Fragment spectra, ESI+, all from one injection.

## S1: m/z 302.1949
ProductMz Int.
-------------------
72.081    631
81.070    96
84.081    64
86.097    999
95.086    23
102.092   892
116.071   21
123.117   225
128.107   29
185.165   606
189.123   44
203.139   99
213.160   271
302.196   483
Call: Best ion formula, uncertain: C15H28NO5+. Estimated probability 0.74. Observed at 6.0 min.
Peak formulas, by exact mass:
- 302.196 C15H28NO5+ precursor
- 123.117 C9H15+
- 102.092 C5H12NO+
- 86.097 C5H12N+
- 84.081 C5H10N+
- 81.070 C6H9+
- 72.081 C4H10N+
Candidates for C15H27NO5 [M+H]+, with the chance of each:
- CC1(C)CC(OC(=O)CCC(=O)O)CC(C)(C)N1CCO 18%
- CCON1C(C)(C)CC(OC(=O)CCC(=O)O)CC1(C)C 5%
- not listed 77%

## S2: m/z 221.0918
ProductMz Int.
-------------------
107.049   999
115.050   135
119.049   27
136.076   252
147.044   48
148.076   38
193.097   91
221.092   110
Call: Likely O=C1CNC(=O)C(Cc2ccc(O)cc2)N1 or a close isomer (C11H12N2O3, [M+H]+). Likely class: Carboxylic acids and derivatives. Estimated probability 0.72. Observed at 5.9 min.
Peak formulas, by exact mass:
- 221.092 C11H13N2O3+ precursor
- 193.097 C10H13N2O2+
- 147.044 C9H7O2+
- 136.076 C8H10NO+
- 115.050 C4H7N2O2+
- 107.049 C7H7O+
Candidates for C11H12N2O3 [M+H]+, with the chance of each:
- O=C1CNC(=O)C(Cc2ccc(O)cc2)N1 72%
- 5-[(4-hydroxyphenyl)methyl]-1,3-diazinane-2,4-dione, O=C1NCC(Cc2ccc(O)cc2)C(=O)N1 3%
- not listed 25%

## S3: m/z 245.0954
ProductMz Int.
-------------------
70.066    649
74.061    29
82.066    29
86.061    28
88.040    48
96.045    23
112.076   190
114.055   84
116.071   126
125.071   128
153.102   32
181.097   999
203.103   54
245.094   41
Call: Best ion formula, uncertain: C10H17N2O3S+. Likely class: Carboxylic acids and derivatives. Estimated probability 0.76. Observed at 6.0 min.
Peak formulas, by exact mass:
- 245.094 C10H17N2O3S+ precursor
- 181.097 C9H13N2O2+
- 125.071 C6H9N2O+
- 116.071 C5H10NO2+
- 114.055 C5H8NO2+
- 112.076 C6H10NO+
- 88.040 C3H6NO2+
- 70.066 C4H8N+
Candidates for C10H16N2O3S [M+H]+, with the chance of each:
- Cyclo(L-Pro-OMet), C[S+]([O-])CCC1NC(=O)C2CCCN2C1=O 10%
- not listed 90%

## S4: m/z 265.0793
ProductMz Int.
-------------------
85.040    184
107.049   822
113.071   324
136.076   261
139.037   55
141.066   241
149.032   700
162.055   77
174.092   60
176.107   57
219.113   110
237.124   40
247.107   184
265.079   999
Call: Likely Thymidine, Cc1cn(C2CC(O)C(CO)O2)c(=O)[nH]c1=O or a close isomer (C10H14N2O5, [M+Na]+). Estimated probability 0.74. Observed at 6.0 min.
Peak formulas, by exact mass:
- 265.079 C10H14N2NaO5+ precursor
- 162.055 C9H8NO2+
- 149.032 C5H6N2NaO2+
- 141.066 C6H9N2O2+
- 139.037 C5H8NaO3+
- 136.076 C8H10NO+
- 113.071 C5H9N2O+
- 107.049 C7H7O+
- 85.040 C3H5N2O+
Candidates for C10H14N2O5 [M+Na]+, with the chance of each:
- Thymidine, Cc1cn(C2CC(O)C(CO)O2)c(=O)[nH]c1=O 37%
- Cc1cn(C2OCC(O)C2CO)c(=O)nc1O 3%
- not listed 60%

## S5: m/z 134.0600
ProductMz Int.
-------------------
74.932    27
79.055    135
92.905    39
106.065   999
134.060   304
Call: C8H8NO+; most likely C8H7NO as [M+H]+. No structure assigned. Estimated probability 0.86. Observed at 5.7 min.
Peak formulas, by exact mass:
- 134.060 C8H8NO+ precursor
- 106.065 C7H8N+
- 79.055 C6H7+
Candidates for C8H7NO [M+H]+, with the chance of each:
- 2-Oxindole, O=C1Cc2ccccc2N1 37%
- not listed 63%

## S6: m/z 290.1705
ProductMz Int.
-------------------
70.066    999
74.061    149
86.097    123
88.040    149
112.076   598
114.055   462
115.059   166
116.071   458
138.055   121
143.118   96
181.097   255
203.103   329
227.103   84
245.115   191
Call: Best ion formula, uncertain: C12H24N3O5+. Estimated probability 0.71. Observed at 6.1 min.
Peak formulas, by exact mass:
- 227.103 C10H15N2O4+
- 203.103 C8H15N2O4+
- 181.097 C9H13N2O2+
- 143.118 C7H15N2O+
- 138.055 C7H8NO2+
- 116.071 C5H10NO2+
- 114.055 C5H8NO2+
- 112.076 C6H10NO+
- 88.040 C3H6NO2+
- 86.097 C5H12N+
- 74.061 C3H8NO+
- 70.066 C4H8N+

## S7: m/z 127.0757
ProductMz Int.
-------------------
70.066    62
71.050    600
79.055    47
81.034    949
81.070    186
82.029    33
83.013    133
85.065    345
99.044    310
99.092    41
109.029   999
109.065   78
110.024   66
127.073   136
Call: C7H11O2+; most likely C7H10O2 as [M+H]+. No structure assigned. Estimated probability 0.79. Observed at 5.8 min.
Peak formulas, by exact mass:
- 109.065 C7H9O+
- 99.044 C5H7O2+
- 85.065 C5H9O+
- 83.013 C4H3O2+
- 81.070 C6H9+
- 81.034 C5H5O+
- 79.055 C6H7+
- 71.050 C4H7O+
Candidates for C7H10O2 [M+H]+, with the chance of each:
- 2-(Ethoxymethyl)furan, CCOCc1ccco1 34%
- 6-heptynoic acid, C#CCCCCC(=O)O 8%
- 3-propylcyclobutane-1,2-dione, CCCC1CC(=O)C1=O 3%
- not listed 55%

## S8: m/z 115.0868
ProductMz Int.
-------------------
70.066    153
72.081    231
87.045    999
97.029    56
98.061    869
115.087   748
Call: C5H11N2O+; most likely C5H10N2O as [M+H]+. No structure assigned. Estimated probability 0.89. Observed at 5.5 min.
Peak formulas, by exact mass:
- 115.087 C5H11N2O+ precursor
- 98.061 C5H8NO+
- 72.081 C4H10N+
- 70.066 C4H8N+
Candidates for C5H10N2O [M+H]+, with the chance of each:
- 1,3-diazepan-2-one, O=C1NCCCCN1 16%
- pyrrolidine-1-carboxamide, NC(=O)N1CCCC1 8%
- not listed 76%

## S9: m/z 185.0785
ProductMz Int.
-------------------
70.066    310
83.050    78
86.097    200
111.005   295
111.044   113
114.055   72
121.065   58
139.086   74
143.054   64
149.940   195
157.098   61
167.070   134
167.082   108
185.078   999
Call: Fragments with one fitting formula: 114.055 C5H8NO2+, 111.044 C6H7O2+. Observed at 5.8 min.

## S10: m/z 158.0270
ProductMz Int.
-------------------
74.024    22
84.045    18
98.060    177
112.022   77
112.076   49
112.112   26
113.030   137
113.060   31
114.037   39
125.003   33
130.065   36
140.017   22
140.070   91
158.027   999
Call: Best ion formula, uncertain: C6H8NO2S+. Estimated probability 0.66. Observed at 6.0 min.
Peak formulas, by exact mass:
- 158.027 C6H8NO2S+ precursor
- 140.017 C6H6NOS+
- 114.037 C5H8NS+
- 112.022 C5H6NS+
- 98.060 C5H8NO+
- 84.045 C4H6NO+
- 74.024 C2H4NO2+
Candidates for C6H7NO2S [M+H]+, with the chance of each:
- Cc1ncsc1CC(=O)O 21%
- not listed 79%

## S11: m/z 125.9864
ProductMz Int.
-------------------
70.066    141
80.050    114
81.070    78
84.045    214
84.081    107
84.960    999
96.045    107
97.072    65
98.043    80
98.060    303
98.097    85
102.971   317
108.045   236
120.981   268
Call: Reads as calcium adduct ion (CaC3H4NO2+). Estimated probability 0.65. Observed at 5.8 min.

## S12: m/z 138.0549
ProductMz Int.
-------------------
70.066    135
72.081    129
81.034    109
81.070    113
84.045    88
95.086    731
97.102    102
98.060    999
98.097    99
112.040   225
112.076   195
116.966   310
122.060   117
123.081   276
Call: Best ion formula, uncertain: C7H8NO2+. Much of the strong signal is not assigned to this ion. Observed at 5.9 min.

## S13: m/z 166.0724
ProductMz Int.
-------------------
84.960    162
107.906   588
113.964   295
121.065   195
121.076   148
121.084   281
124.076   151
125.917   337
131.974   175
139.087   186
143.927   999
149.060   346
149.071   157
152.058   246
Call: Best ion formula, uncertain: C6H8N5O+. This spectrum alone may not be enough to confirm it. Much of the strong signal is not assigned to this ion. Observed at 5.6 min.

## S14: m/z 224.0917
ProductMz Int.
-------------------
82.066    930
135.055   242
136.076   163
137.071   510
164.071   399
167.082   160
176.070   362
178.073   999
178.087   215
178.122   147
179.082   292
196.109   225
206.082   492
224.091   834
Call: Composition C11H14NO4+; not identified further. Estimated probability 0.92. Observed at 5.6 min.
Peak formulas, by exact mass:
- 224.091 C11H14NO4+ precursor
- 206.082 C11H12NO3+
- 178.087 C10H12NO2+
- 176.070 C10H10NO2+
- 164.071 C9H10NO2+
- 136.076 C8H10NO+
- 82.066 C5H8N+

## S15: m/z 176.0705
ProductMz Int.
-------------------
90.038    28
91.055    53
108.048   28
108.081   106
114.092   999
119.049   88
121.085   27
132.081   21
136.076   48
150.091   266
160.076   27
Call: Composition C10H10NO2+; not identified further. A better scan would help confirm this. Much of the strong signal is not assigned to this ion. Observed at 5.7 min.

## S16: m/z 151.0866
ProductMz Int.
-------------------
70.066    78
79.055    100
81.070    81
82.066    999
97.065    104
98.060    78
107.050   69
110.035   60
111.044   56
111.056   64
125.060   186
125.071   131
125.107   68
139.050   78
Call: Best ion formula, uncertain: C8H11N2O+. Estimated probability 0.87. Observed at 5.7 min.
Peak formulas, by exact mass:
- 125.071 C6H9N2O+
- 111.056 C5H7N2O+
- 107.050 C7H7O+
- 98.060 C5H8NO+
- 97.065 C6H9O+
- 82.066 C5H8N+
- 81.070 C6H9+
- 79.055 C6H7+
- 70.066 C4H8N+
Candidates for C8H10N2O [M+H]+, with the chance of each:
- 1,6,7,8-tetrahydropyrido[1,2-a]pyrimidin-4-one, O=C1C=CNC2=CCCCN12 14%
- not listed 86%

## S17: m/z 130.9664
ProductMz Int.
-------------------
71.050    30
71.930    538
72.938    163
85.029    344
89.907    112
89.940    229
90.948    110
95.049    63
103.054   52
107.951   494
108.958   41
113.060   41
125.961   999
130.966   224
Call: Reads as inorganic or metal-containing ion. Estimated probability 0.80. Observed at 5.8 min.

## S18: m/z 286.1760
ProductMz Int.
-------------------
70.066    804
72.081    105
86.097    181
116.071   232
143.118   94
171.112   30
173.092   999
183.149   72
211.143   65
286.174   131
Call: [M+H]+ of C13H23N3O4; a weak lead is Ile-Pro-Gly, CCC(C)C(N)C(=O)N1CCCC1C(=O)NCC(=O)O or something close to it. Likely class: Carboxylic acids and derivatives. Estimated probability 0.51. Observed at 5.8 min.
Peak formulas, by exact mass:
- 286.174 C13H24N3O4+ precursor
- 183.149 C10H19N2O+
- 173.092 C7H13N2O3+
- 143.118 C7H15N2O+
- 116.071 C5H10NO2+
- 86.097 C5H12N+
- 72.081 C4H10N+
- 70.066 C4H8N+
Candidates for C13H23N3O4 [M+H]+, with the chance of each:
- Leu-Pro-Gly, CC(C)CC(N)C(=O)N1CCCC1C(=O)NCC(=O)O 30%
- Ile-Pro-Gly, CCC(C)C(N)C(=O)N1CCCC1C(=O)NCC(=O)O 10%
- not listed 60%

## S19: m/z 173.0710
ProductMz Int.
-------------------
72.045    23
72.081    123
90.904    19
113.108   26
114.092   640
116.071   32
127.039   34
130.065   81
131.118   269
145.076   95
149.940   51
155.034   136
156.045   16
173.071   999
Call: Best ion formula, uncertain: C10H9N2O+. This spectrum alone may not be enough to confirm it. Much of the strong signal is not assigned to this ion. Observed at 5.5 min.

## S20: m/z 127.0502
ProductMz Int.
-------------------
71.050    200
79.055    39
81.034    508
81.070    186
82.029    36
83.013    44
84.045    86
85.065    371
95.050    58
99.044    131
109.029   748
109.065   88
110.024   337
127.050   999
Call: Composition C5H7N2O2+; not identified further. Observed at 5.9 min.

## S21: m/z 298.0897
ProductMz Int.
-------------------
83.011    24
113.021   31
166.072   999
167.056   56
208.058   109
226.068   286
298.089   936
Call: Composition C11H17NNaO7+; not identified further. Another ion of the same compound would help confirm this. Observed at 6.0 min.

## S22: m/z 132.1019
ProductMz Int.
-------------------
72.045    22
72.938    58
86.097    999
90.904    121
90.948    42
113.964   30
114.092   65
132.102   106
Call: [M+H]+ of C6H13NO2; a weak lead is Leucine, CC(C)CC(N)C(=O)O or something close to it. Likely class: Carboxylic acids and derivatives. Estimated probability 0.55. Observed at 6.1 min.
Peak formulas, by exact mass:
- 132.102 C6H14NO2+ precursor
- 114.092 C6H12NO+
- 86.097 C5H12N+
Candidates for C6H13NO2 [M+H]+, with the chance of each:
- Leucine, CC(C)CC(N)C(=O)O 55%
- Isoleucine, CCC(C)C(N)C(=O)O 10%
- not listed 35%

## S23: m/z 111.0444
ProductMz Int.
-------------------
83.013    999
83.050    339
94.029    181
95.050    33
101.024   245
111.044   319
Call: Best ion formula, uncertain: C6H7O2+. Estimated probability 0.68. Observed at 5.5 min.
Peak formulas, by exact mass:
- 111.044 C6H7O2+ precursor
- 83.050 C5H7O+
- 83.013 C4H3O2+

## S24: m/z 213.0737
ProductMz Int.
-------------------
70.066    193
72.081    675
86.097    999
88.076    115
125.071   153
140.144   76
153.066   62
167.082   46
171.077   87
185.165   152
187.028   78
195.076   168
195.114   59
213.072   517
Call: Fragments with one fitting formula: 171.077 C7H11N2O3+, 153.066 C7H9N2O2+. Observed at 5.6 min.

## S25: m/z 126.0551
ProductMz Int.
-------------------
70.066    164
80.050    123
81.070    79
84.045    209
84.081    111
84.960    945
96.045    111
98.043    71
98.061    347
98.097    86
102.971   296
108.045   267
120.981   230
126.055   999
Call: Composition C6H8NO2+; not identified further. May be an in-source fragment. Observed at 5.8 min.

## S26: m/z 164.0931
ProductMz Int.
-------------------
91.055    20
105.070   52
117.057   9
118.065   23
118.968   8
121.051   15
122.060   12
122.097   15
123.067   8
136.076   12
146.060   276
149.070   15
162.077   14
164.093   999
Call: Fragments with one fitting formula: 122.097 C8H12N+, 121.051 C5H5N4+, 118.065 C8H8N+, 105.070 C8H9+, 91.055 C7H7+. Observed at 5.9 min.

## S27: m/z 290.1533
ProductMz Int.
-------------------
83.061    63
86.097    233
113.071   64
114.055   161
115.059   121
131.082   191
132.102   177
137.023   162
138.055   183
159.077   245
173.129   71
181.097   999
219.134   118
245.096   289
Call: Tentative formulas, best first: C12H24N3O3S+ (score 0.51, explains 76%). If right, neutral C12H23N3O3S, [M+H]+. Under C12H24N3O3S+: fragment formulas: 245.096 C10H17N2O3S+, 181.097 C9H13N2O2+, 173.129 C8H17N2O2+, 159.077 C6H11N2O3+, 138.055 C7H8NO2+, 137.023 C7H5O3+, 132.102 C6H14NO2+, 131.082 C5H11N2O2+, 115.059 C6H11S+, 114.055 C5H8NO2+, 113.071 C5H9N2O+, 86.097 C5H12N+, 83.061 C4H7N2+. Losses from the precursor: C2H7N to 245.096. Observed at 5.7 min.

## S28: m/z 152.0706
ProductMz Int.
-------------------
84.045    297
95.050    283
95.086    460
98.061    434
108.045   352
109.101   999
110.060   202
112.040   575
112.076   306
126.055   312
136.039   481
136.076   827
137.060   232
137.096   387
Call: Composition C8H10NO2+; not identified further. Estimated probability 0.99. Observed at 5.9 min.
Peak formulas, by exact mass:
- 136.039 C7H6NO2+
- 126.055 C6H8NO2+
- 112.040 C5H6NO2+
- 110.060 C6H8NO+
- 108.045 C6H6NO+
- 98.061 C5H8NO+
- 95.050 C6H7O+
- 84.045 C4H6NO+

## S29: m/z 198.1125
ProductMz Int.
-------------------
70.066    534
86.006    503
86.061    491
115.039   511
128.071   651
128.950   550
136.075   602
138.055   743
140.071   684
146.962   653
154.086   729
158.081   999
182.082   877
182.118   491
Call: C10H16NO3+; most likely C10H15NO3 as [M+H]+. No structure assigned. Estimated probability 0.78. Observed at 5.8 min.
Peak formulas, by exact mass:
- 182.082 C9H12NO3+
- 158.081 C7H12NO3+
- 154.086 C8H12NO2+
- 140.071 C7H10NO2+
- 138.055 C7H8NO2+
- 136.075 C8H10NO+
- 128.071 C6H10NO2+
- 115.039 C5H7O3+
- 86.061 C4H8NO+
- 70.066 C4H8N+

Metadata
Sample origin: Streptomyces sp. 11-1-2
Acquired on: Q Exactive
Preparation in this study: Agar plate cultures extracted with ethyl acetate, dried, redissolved in methanol; Vanquish UHPLC, C18 column, water/acetonitrile with formic acid gradient, Q Exactive Orbitrap, mixed polarity mode.
Time: 14 days
Material: agar culture ethyl acetate extract
Genotype: wild type
Medium: yeast extract-malt extract-starch agar
Strain: 11-1-2
Study: Metabolomics of plant pathogen Streptomyces sp. 11-1-2
Repository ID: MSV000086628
